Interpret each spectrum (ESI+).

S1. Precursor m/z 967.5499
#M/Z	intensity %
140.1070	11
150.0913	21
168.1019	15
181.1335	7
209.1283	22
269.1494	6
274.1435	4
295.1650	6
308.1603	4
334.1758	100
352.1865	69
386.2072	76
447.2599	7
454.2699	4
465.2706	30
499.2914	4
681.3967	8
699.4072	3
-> Small ions: 150.0913 C9H12NO+, 140.1070 C8H14NO+. Observed at 10.7 min.

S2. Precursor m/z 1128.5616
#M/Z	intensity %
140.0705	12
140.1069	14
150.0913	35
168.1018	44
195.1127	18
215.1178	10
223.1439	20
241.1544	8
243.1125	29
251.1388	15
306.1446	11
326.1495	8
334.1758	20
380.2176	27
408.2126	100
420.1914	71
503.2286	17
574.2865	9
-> Small ions: 150.0913 C9H12NO+, 140.1069 C8H14NO+, 140.0705 C7H10NO2+. Observed at 10.9 min.

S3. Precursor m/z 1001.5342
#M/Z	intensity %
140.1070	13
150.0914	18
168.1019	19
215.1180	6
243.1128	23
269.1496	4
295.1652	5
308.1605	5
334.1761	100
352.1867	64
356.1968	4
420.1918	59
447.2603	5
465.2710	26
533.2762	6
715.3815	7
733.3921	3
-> Small ions: 168.1019 C9H14NO2+, 150.0914 C9H12NO+, 140.1070 C8H14NO+. Observed at 11.0 min.

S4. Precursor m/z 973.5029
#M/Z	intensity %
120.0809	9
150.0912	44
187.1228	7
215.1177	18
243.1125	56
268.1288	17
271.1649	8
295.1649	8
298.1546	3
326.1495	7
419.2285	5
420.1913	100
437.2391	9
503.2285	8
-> Small ions: 150.0912 C9H12NO+, 120.0809 C8H10N+. Observed at 11.2 min.

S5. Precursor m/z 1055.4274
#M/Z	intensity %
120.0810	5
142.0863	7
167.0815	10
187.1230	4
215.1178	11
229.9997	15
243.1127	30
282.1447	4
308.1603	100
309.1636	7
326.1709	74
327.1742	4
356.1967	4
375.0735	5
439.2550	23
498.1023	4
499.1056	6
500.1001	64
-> Small ions: 167.0815 C8H11N2O2+, 142.0863 C7H12NO2+, 120.0810 C8H10N+. Observed at 11.3 min.

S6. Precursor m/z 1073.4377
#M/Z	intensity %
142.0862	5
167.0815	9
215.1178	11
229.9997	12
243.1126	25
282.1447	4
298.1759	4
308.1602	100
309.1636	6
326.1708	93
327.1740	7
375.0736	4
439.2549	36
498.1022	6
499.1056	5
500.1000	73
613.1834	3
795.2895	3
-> Small ions: 167.0815 C8H11N2O2+, 142.0862 C7H12NO2+. Observed at 11.5 min.

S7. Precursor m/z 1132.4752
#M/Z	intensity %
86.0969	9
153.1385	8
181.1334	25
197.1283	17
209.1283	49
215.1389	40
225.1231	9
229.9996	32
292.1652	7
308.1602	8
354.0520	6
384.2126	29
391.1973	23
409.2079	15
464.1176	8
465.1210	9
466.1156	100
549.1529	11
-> Small ions: 153.1385 C9H17N2+, 86.0969 C5H12N+. Observed at 11.6 min.

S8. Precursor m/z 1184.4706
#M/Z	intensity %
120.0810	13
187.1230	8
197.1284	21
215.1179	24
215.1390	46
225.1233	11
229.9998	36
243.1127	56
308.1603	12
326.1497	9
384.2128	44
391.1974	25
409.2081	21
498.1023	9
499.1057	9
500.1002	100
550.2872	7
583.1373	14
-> Small ions: 120.0810 C8H10N+. Observed at 11.7 min.

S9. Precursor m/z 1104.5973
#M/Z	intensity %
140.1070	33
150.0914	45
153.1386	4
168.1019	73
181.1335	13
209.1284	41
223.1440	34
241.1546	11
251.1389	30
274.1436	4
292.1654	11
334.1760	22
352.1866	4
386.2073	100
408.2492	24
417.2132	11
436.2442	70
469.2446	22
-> Tentative composition C56H82N9O14+. Confidence 0.57. Observed at 11.9 min.

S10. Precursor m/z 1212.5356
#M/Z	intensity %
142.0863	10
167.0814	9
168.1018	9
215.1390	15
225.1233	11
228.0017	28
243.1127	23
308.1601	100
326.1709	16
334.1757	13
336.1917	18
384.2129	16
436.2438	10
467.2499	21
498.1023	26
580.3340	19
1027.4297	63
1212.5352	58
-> Small ions: 167.0814 C8H11N2O2+, 142.0863 C7H12NO2+. Observed at 12.6 min.

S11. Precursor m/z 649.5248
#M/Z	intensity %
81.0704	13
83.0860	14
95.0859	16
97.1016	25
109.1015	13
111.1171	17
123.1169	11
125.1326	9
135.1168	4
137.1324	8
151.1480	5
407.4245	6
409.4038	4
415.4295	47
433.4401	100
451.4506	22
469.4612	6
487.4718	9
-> Composition C36H73O9+; not identified further. Some main peaks are unassigned, so the spectrum may be mixed. Observed at 16.2 min.

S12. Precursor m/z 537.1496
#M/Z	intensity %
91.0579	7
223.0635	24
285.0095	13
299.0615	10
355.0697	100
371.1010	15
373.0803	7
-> Likely siloxane background ion. Confidence 0.95. Observed at 16.4 min.

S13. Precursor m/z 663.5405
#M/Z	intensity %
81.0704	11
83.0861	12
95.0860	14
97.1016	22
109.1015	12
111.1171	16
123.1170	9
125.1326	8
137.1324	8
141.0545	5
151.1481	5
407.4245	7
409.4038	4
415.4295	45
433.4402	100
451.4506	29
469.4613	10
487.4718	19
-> C37H75O9+; most likely C37H74O9 as [M+H]+. No structure assigned. Some main peaks are unassigned, so the spectrum may be mixed. Observed at 16.6 min.

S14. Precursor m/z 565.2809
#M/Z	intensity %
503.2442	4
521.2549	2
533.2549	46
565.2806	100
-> Neutral losses: CH4O to 533.2549. Tentative composition C34H37N4O4+. Likely class: Tetrapyrroles and derivatives. Confidence 0.61. Observed at 16.8 min.
Chance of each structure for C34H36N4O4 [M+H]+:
C=Cc1c2[nH]c(c1C)C=C1NC(=C3c4[nH]c(c(C)c4C(=O)C3C(=O)OC)C=c3[nH]c(c(C=O)c3CC)=C2)C(CC)C1C, p=0.16
C=Cc1c2[nH]c(c1C)C=C1NC(=C3c4[nH]c(c(C)c4C(=O)C3C(=O)OC)C=c3[nH]c(c(C)c3C)=C2)C(CCC=O)C1C, p=0.04
C=CC1=C(C)c2cc3[nH]c(cc4[nH]c(cc5nc(cc1n2)C(C)=C5CC)c(C)c4C(=O)OC)c(CCC(=O)OC)c3C, p=0.04
other, p=0.76

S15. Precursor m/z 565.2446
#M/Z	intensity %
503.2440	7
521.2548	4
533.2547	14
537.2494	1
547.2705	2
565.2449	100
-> Neutral losses: CO2 to 521.2548. Tentative formulas, best first: C33H33N4O5+ 0.22; C32H37O9+ 0.11. Observed at 16.8 min.

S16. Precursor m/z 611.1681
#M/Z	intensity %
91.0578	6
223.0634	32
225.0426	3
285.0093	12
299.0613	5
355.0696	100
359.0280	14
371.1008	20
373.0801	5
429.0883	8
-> Likely siloxane background ion. Confidence 0.95. Observed at 16.9 min.

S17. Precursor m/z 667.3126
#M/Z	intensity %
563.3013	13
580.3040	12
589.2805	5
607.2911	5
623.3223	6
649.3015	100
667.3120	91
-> Neutral losses: H2O to 649.3015. Tentative composition C38H43N4O7+. Confidence 0.62. Observed at 17.1 min.
Chance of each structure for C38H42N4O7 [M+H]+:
C=Cc1c(C)c2cc3nc(c4c5nc(cc6[nH]c(cc1[nH]2)c(C)c6CC)C(C)=C5C(=O)OC4(O)C(=O)OCC)C(CCC(=O)OCC)C3C, p=0.10
CCCC(O)CC(O)CC(=O)CCc1cc2c(cc1O)OC#CCC1C#CC(O)c3ccc(C(N)N)cc3Cc3c[nH]c4cn(cc34)C1O2, p=0.03
other, p=0.87

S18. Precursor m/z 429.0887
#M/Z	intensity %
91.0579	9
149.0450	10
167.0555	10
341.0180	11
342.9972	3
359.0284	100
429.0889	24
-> Likely siloxane background ion. Confidence 0.95. Observed at 17.3 min.

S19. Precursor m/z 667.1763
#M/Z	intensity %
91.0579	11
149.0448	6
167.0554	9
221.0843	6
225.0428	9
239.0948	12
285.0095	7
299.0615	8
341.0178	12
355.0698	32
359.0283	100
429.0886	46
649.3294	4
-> Likely siloxane background ion. Confidence 0.95. Observed at 17.3 min.

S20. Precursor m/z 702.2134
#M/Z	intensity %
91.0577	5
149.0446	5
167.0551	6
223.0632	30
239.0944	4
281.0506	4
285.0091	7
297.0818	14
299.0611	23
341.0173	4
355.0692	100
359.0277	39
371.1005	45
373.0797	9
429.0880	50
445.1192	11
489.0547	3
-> Likely siloxane background ion. Confidence 0.95. Observed at 17.7 min.

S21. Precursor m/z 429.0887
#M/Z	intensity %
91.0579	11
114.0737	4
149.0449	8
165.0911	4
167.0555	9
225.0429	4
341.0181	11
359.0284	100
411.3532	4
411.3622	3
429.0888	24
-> Likely siloxane background ion. Confidence 0.95. Observed at 17.9 min.

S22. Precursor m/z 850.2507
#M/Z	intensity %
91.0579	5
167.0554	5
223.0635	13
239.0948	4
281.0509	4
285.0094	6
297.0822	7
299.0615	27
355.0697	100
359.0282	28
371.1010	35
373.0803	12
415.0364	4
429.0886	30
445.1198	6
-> Likely siloxane background ion. Confidence 0.95. Observed at 18.7 min.

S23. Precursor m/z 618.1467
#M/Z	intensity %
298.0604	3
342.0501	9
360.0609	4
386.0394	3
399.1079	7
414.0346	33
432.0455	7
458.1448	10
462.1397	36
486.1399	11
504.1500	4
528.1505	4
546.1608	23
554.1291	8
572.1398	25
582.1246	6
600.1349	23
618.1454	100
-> Neutral losses: 2 H2O to 582.1246. Tentative formulas, best first: C20H34N3O15P2+ 0.78. The first would be C20H33N3O15P2 as [M+H]+. Observed at 19.8 min.

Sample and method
Species: Cyanobacteria
Acquired on: Q Exactive
Preparation in this study: Crude extract, SPE fractions and purified compound analysed by UHR-MS/MS on a Q Exactive at 140k resolution.
This injection: method: Q Exactive, 140k resolution; extract: crude extract
Study: MS/MS screening of Rivulariapeptolide Extracts
